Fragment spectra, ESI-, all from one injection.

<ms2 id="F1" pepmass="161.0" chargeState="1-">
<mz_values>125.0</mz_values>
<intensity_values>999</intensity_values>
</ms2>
The ion is C6H3Cl2O-. Possibly formed in the source. Elutes at 55.0 min. Collision energy 35.

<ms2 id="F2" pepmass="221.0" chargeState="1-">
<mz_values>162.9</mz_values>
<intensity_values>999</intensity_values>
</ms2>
The ion is C8H5Cl2O3-. The selected precursor is its M+2 isotope peak. Elutes at 55.2 min. Collision energy 35.

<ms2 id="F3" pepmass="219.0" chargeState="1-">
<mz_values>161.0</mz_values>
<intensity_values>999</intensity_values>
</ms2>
The ion is C8H5Cl2O3-. A better scan would help confirm this. Elutes at 55.0 min. Collision energy 35.

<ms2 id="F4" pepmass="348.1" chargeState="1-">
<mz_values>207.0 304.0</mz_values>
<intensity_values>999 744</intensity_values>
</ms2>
Tentatively Ampicillin, CC1(C)SC2C(NC(=O)C(N)c3ccccc3)C(=O)N2C1C(=O)O or a related isomer (C16H19N3O4S, [M-H]-). A better scan would help confirm this. (p = 0.56). Elutes at 55.1 min. Collision energy 35.
Possible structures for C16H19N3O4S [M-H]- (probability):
Ampicillin, CC1(C)SC2C(NC(=O)C(N)c3ccccc3)C(=O)N2C1C(=O)O 0.56
CC1(C)SC2CN(NC(=O)Cc3ccccc3)C(=O)N2C1C(=O)O 0.03
CC1(C(=O)O)CSC2C(NC(=O)C(N)c3ccccc3)C(=O)N2C1 0.03
not listed 0.38

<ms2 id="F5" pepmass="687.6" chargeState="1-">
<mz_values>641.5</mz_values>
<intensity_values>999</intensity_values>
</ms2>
Reads as inorganic or metal-containing ion. A better scan would help confirm this. (p = 0.78). Elutes at 55.0 min. Collision energy 35.

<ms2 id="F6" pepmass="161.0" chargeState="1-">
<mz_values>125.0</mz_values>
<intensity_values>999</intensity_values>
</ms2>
Tentative composition C6H3Cl2O-. Possibly formed in the source. Elutes at 55.1 min. Collision energy 35.

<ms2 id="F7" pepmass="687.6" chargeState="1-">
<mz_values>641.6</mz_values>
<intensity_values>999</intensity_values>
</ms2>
Reads as inorganic or metal-containing ion. A better scan would help confirm this. (p = 0.78). Elutes at 54.9 min. Collision energy 35.

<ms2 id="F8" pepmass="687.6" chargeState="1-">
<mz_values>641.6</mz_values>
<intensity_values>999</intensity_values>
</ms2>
Reads as inorganic or metal-containing ion. A better scan would help confirm this. (p = 0.78). Elutes at 55.2 min. Collision energy 35.

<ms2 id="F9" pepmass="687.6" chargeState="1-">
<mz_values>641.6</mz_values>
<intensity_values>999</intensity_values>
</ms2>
Reads as inorganic or metal-containing ion. A better scan would help confirm this. (p = 0.78). Elutes at 54.9 min. Collision energy 35.

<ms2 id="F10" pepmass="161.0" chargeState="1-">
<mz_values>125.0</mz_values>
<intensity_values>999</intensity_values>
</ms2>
Tentative composition C6H3Cl2O-. Possibly formed in the source. Elutes at 55.2 min. Collision energy 35.

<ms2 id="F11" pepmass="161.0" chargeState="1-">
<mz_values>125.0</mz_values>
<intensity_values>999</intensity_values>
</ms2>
The ion is C6H3Cl2O-. Possibly formed in the source. Elutes at 55.0 min. Collision energy 35.

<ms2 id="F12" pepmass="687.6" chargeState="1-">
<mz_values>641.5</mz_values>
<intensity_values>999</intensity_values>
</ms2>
Reads as inorganic or metal-containing ion. A better scan would help confirm this. (p = 0.78). Elutes at 55.1 min. Collision energy 35.

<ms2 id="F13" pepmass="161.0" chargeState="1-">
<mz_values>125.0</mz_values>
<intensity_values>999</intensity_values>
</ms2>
The ion is C6H3Cl2O-. Possibly formed in the source. Elutes at 55.0 min. Collision energy 35.

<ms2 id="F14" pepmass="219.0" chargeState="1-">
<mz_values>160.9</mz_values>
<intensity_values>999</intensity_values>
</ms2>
The ion is C8H5Cl2O3-. A better scan would help confirm this. Elutes at 55.1 min. Collision energy 35.

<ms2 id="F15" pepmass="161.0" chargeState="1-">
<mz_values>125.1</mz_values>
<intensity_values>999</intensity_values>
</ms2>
Tentative composition C6H3Cl2O-. Possibly formed in the source. Elutes at 54.9 min. Collision energy 35.

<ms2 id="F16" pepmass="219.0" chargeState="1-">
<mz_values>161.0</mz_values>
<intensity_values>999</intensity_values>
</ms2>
The ion is C8H5Cl2O3-. Elutes at 55.0 min. Collision energy 35.

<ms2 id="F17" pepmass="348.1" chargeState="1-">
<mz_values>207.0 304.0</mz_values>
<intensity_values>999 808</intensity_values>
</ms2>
Tentatively Ampicillin, CC1(C)SC2C(NC(=O)C(N)c3ccccc3)C(=O)N2C1C(=O)O or a related isomer (C16H19N3O4S, [M-H]-). A better scan would help confirm this. (p = 0.56). Elutes at 55.0 min. Collision energy 35.
Possible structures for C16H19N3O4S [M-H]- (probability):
Ampicillin, CC1(C)SC2C(NC(=O)C(N)c3ccccc3)C(=O)N2C1C(=O)O 0.56
CC1(C)SC2CN(NC(=O)Cc3ccccc3)C(=O)N2C1C(=O)O 0.03
CC1(C(=O)O)CSC2C(NC(=O)C(N)c3ccccc3)C(=O)N2C1 0.03
not listed 0.38

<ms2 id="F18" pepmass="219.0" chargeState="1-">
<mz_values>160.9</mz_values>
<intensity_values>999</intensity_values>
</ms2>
The ion is C8H5Cl2O3-. A better scan would help confirm this. Elutes at 54.9 min. Collision energy 35.

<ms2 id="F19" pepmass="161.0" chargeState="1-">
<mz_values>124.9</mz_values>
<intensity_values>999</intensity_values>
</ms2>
Tentative composition C6H3Cl2O-. Possibly formed in the source. Elutes at 55.1 min. Collision energy 35.

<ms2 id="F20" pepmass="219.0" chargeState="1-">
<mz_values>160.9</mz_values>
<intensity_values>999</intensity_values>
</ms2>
The ion is C8H5Cl2O3-. A better scan would help confirm this. Elutes at 55.2 min. Collision energy 35.

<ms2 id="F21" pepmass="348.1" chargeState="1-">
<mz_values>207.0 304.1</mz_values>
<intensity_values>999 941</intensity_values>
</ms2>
Tentatively Ampicillin, CC1(C)SC2C(NC(=O)C(N)c3ccccc3)C(=O)N2C1C(=O)O or a related isomer (C16H19N3O4S, [M-H]-). A better scan would help confirm this. (p = 0.56). Elutes at 55.1 min. Collision energy 35.
Possible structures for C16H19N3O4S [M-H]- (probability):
Ampicillin, CC1(C)SC2C(NC(=O)C(N)c3ccccc3)C(=O)N2C1C(=O)O 0.56
CC1(C)SC2CN(NC(=O)Cc3ccccc3)C(=O)N2C1C(=O)O 0.03
CC1(C(=O)O)CSC2C(NC(=O)C(N)c3ccccc3)C(=O)N2C1 0.03
not listed 0.38

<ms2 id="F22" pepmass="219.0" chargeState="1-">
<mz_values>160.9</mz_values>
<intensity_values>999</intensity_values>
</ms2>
Tentative composition C8H5Cl2O3-. A better scan would help confirm this. Elutes at 55.0 min. Collision energy 35.

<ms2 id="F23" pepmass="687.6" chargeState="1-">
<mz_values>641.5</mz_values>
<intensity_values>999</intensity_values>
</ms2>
Reads as inorganic or metal-containing ion. A better scan would help confirm this. (p = 0.78). Elutes at 55.0 min. Collision energy 35.

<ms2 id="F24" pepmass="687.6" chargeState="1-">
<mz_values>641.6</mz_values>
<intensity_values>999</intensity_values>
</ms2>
Reads as inorganic or metal-containing ion. A better scan would help confirm this. (p = 0.78). Elutes at 55.1 min. Collision energy 35.

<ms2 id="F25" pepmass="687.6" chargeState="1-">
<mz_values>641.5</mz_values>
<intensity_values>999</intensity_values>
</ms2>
Reads as inorganic or metal-containing ion. A better scan would help confirm this. (p = 0.78). Elutes at 55.0 min. Collision energy 35.

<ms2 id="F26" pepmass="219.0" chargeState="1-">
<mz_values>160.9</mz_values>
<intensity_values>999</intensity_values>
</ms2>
Tentative composition C8H5Cl2O3-. Elutes at 55.1 min. Collision energy 35.

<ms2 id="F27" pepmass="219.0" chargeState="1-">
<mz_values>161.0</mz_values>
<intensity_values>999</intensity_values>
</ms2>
Tentative composition C8H5Cl2O3-. A better scan would help confirm this. Elutes at 55.2 min. Collision energy 35.

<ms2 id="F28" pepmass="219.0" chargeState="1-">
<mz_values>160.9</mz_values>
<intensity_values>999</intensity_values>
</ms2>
Tentative composition C8H5Cl2O3-. A better scan would help confirm this. Elutes at 55.0 min. Collision energy 35.

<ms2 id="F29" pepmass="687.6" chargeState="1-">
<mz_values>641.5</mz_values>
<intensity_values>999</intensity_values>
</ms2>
Reads as inorganic or metal-containing ion. A better scan would help confirm this. (p = 0.78). Elutes at 55.0 min. Collision energy 35.

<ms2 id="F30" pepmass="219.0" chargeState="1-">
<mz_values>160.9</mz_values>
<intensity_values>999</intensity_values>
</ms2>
Tentative composition C8H5Cl2O3-. A better scan would help confirm this. Elutes at 55.1 min. Collision energy 35.

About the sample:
MS platform: LTQ-Orbitrap XL (Thermo Fisher Scientific)
Sample metadata: blank or medium control
Project: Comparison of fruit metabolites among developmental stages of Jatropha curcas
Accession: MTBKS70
